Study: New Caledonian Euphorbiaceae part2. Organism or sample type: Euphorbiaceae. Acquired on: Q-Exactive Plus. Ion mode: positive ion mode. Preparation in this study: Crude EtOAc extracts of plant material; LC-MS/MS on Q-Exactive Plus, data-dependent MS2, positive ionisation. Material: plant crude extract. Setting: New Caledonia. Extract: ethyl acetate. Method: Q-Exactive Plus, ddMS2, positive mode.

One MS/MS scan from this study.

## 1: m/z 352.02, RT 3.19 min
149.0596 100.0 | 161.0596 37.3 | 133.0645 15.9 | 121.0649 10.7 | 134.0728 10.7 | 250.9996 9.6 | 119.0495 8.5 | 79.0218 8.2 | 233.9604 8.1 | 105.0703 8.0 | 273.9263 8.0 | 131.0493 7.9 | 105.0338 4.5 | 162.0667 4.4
Fragments with one fitting formula: 133.0645 C9H9O+, 121.0649 C8H9O+, 105.0703 C8H9+.
